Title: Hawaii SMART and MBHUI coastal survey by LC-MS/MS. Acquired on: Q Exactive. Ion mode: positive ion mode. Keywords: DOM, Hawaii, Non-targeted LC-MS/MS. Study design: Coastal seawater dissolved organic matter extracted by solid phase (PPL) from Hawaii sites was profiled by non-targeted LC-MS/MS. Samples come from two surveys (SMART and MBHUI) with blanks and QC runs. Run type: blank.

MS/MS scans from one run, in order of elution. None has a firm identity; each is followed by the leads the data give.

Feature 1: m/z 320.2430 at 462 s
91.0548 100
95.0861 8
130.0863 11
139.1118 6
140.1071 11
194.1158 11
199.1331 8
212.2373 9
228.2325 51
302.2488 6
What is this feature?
Best ion formula, uncertain: C16H34NO5+. The call may need more than this one scan.
Peaks: 91.0548 C7H7+; 95.0861 C7H11+; 139.1118 C9H15O+; 212.2373 C14H30N+; 228.2325 C14H30NO+ loss of C2H4O4

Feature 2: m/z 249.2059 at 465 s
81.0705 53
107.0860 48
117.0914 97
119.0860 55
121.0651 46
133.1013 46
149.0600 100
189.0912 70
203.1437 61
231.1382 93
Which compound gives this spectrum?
C13H29O4+; most likely C13H28O4 as [M+H]+. No structure assigned.

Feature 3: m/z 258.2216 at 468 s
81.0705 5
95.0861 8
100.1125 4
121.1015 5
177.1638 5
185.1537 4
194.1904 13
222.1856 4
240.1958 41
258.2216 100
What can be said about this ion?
Fragments with one fitting formula: 121.1015 C9H13+, 100.1125 C6H14N+, 95.0861 C7H11+, 81.0705 C6H9+.

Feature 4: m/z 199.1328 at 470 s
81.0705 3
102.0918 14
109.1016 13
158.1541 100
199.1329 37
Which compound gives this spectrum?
Ion formula C11H19O3+; adduct and structure open. A better scan would help confirm this. Much of the strong signal is not assigned to this ion.

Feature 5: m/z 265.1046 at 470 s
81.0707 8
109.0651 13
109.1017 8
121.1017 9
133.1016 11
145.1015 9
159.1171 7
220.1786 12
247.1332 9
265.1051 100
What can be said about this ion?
Best ion formula, uncertain: C12H18NaO5+. This ion alone may not settle the call.
Peaks: 81.0707 C6H9+; 109.0651 C7H9O+; 109.1017 C8H13+; 121.1017 C9H13+; 133.1016 C10H13+; 145.1015 C11H13+; 265.1051 precursor

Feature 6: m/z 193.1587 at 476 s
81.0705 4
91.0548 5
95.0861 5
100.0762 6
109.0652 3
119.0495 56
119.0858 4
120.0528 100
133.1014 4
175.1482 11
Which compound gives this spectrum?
Ion formula C13H21O+; adduct and structure open. Possibly formed in the source. Much of the strong signal is not assigned to this ion.

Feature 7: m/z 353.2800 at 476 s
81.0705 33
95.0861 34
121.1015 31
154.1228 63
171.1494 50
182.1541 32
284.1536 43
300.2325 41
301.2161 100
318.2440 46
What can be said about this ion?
Neutral losses: H2O + NH3 to 318.2440. Fragments with one fitting formula: 121.1015 C9H13+, 95.0861 C7H11+, 81.0705 C6H9+.

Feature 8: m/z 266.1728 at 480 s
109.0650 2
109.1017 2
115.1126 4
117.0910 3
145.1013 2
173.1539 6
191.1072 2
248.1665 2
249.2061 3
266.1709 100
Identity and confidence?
Fragments with one fitting formula: 115.1126 C7H15O+, 109.1017 C8H13+.

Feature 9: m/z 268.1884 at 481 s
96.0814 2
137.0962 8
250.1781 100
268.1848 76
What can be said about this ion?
Candidate ion formulas, none certain: C13H27NNaO3+ (score 0.44, explains 71%). Neutral losses: H2O to 250.1781.

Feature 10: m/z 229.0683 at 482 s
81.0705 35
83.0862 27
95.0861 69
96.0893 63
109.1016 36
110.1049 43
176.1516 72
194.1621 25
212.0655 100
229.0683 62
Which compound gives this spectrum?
Best ion formula, uncertain: C14H13OS+.

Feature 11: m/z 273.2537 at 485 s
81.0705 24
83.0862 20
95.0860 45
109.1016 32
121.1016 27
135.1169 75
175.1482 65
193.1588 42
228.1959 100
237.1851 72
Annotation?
Neutral losses: C2H7N to 228.1959. Fragments with one fitting formula: 109.1016 C8H13+, 83.0862 C6H11+.

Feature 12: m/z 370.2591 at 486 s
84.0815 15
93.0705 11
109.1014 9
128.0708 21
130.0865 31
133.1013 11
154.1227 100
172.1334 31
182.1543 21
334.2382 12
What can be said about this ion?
Ion formula C20H36NO5+; adduct and structure open. A better scan would help confirm this.
Peaks: 84.0815 C5H10N+; 93.0705 C7H9+; 109.1014 C8H13+; 128.0708 C6H10NO2+; 130.0865 C6H12NO2+; 133.1013 C10H13+; 154.1227 C9H16NO+; 172.1334 C9H18NO2+; 182.1543 C11H20NO+; 334.2382 C20H32NO3+ loss of 2 H2O

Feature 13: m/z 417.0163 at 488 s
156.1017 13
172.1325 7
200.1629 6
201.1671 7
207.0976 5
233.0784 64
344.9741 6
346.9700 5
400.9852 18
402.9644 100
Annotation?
Reads as inorganic or metal-containing ion.

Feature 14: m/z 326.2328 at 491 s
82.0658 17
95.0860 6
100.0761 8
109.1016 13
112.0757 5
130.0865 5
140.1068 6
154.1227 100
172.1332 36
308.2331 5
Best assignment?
C18H32NO4+; most likely C18H31NO4 as [M+H]+. No structure assigned.
Peaks: 82.0658 C5H8N+; 95.0860 C7H11+; 100.0761 C5H10NO+; 109.1016 C8H13+; 112.0757 C6H10NO+; 130.0865 C6H12NO2+; 140.1068 C8H14NO+; 154.1227 C9H16NO+; 172.1332 C9H18NO2+

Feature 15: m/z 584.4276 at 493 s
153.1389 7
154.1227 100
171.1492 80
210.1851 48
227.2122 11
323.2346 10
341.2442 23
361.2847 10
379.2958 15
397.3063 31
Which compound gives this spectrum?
Best ion formula, uncertain: C31H58N3O7+.
Peaks: 153.1389 C9H17N2+; 154.1227 C9H16NO+; 171.1492 C9H19N2O+; 210.1851 C13H24NO+; 227.2122 C13H27N2O+; 323.2346 C18H31N2O3+; 341.2442 C18H33N2O4+; 379.2958 C22H39N2O3+; 397.3063 C22H41N2O4+

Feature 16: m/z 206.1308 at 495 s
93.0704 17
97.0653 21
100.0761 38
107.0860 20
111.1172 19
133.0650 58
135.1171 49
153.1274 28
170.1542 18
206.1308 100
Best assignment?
[M+H]+ of C10H20ClNO; a weak lead is 10-chlorodecanamide, NC(=O)CCCCCCCCCCl or something close to it.
Peaks: 93.0704 C7H9+; 97.0653 C6H9O+; 100.0761 C5H10NO+; 107.0860 C8H11+ loss of C2H10ClNO; 111.1172 C8H15+ loss of C2H6ClNO; 170.1542 C10H20NO+ loss of HCl; 206.1308 precursor
Ranked candidates for C10H20ClNO [M+H]+: 10-chlorodecanamide, NC(=O)CCCCCCCCCCl, p=0.33; not listed, p=0.67

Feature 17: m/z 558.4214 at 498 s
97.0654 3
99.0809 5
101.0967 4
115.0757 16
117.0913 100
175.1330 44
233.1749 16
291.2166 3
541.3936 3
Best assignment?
[M+NH4]+ of C27H56O10; best candidate, uncertain: PPG (9), CC(O)COC(C)COC(C)COC(C)COC(C)COC(C)COC(C)COC(C)COC(C)CO.
Peaks: 99.0809 C6H11O+; 101.0967 C6H13O+; 115.0757 C6H11O2+; 117.0913 C6H13O2+; 175.1330 C9H19O3+; 233.1749 C12H25O4+
Ranked candidates for C27H56O10 [M+NH4]+: PPG (9), CC(O)COC(C)COC(C)COC(C)COC(C)COC(C)COC(C)COC(C)COC(C)CO, p=0.67; not listed, p=0.33

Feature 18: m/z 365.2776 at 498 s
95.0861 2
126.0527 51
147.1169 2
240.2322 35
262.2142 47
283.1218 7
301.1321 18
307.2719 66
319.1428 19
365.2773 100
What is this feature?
Ion formula C19H38N2NaO3+; adduct and structure open. Likely class: Carboxylic acids and derivatives.
Peaks: 126.0527 C4H9NNaO2+; 240.2322 C15H30NO+; 262.2142 C15H29NNaO+; 365.2773 precursor

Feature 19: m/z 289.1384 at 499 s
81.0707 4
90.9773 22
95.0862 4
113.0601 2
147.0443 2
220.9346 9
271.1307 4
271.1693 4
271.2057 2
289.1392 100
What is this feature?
Fragments with one fitting formula: 113.0601 C6H9O2+, 95.0862 C7H11+, 81.0707 C6H9+.

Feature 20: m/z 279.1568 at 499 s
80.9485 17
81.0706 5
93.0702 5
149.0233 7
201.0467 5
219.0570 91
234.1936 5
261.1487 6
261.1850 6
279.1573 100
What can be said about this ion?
Best ion formula, uncertain: C14H24NaO4+.

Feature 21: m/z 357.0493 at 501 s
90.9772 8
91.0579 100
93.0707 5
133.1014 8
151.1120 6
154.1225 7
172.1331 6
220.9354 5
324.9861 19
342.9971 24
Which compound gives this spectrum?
Candidate ion formulas, none certain: C15H18ClN2O2S2+ (score 0.10, explains 55%). Fragments with one fitting formula: 151.1120 C10H15O+, 133.1014 C10H13+, 93.0707 C7H9+.

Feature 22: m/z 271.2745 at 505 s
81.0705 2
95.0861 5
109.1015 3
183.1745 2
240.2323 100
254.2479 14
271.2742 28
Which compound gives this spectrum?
[M+H]+ of C16H34N2O; a weak lead is N-[3-(methylamino)propyl]dodecanamide, CCCCCCCCCCCC(=O)NCCCNC or something close to it.
Peaks: 95.0861 C7H11+; 240.2323 C15H30NO+ loss of CH5N; 254.2479 C16H32NO+ loss of NH3; 271.2742 precursor
Ranked candidates for C16H34N2O [M+H]+: N-[3-(methylamino)propyl]dodecanamide, CCCCCCCCCCCC(=O)NCCCNC, p=0.67; not listed, p=0.33

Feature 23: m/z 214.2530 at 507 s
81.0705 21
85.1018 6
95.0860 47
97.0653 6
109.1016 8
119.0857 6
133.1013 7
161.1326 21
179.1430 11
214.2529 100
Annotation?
Best ion formula, uncertain: C14H32N+.

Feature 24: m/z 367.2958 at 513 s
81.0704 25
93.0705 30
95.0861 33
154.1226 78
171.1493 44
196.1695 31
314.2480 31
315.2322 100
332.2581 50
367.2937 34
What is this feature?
Fragments with one fitting formula: 95.0861 C7H11+, 93.0705 C7H9+, 81.0704 C6H9+.

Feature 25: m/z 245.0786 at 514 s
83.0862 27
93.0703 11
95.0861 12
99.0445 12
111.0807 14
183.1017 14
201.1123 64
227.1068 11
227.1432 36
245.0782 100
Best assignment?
C12H14NaO4+; most likely C12H14O4 as [M+Na]+. No structure assigned.

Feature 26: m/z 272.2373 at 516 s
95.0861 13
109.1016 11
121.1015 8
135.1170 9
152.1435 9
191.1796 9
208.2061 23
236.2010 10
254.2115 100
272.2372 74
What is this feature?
Fragments with one fitting formula: 152.1435 C10H18N+, 135.1170 C10H15+, 121.1015 C9H13+, 109.1016 C8H13+, 95.0861 C7H11+.

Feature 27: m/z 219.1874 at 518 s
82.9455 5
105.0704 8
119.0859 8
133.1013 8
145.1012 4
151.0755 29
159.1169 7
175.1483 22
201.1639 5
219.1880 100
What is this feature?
Fragments with one fitting formula: 159.1169 C12H15+, 145.1012 C11H13+, 133.1013 C10H13+, 119.0859 C9H11+, 105.0704 C8H9+.

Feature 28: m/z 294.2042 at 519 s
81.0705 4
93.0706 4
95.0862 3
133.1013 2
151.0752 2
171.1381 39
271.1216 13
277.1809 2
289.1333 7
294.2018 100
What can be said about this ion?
Fragments with one fitting formula: 95.0862 C7H11+, 93.0706 C7H9+, 81.0705 C6H9+.

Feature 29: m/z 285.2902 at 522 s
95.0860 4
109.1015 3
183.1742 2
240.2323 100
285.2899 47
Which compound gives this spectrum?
[M+H]+ of C17H36N2O; probably N-[3-(Dimethylamino)propyl]dodecanamide, CCCCCCCCCCCC(=O)NCCCN(C)C or a near isomer. Likely class: Fatty Acyls.
Peaks: 240.2323 C15H30NO+ loss of C2H7N; 285.2899 precursor
Ranked candidates for C17H36N2O [M+H]+: N-[3-(Dimethylamino)propyl]dodecanamide, CCCCCCCCCCCC(=O)NCCCN(C)C, p=0.88; not listed, p=0.12

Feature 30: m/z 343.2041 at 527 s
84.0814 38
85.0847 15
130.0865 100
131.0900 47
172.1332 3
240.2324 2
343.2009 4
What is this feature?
Candidate ion formulas, none certain: C17H31N2O3S+ (score 0.25, explains 84%). Fragments with one fitting formula: 130.0865 C6H12NO2+, 84.0814 C5H10N+. Commonly read as 84.0814 (lysine or pipecolate immonium), though other structures fit.
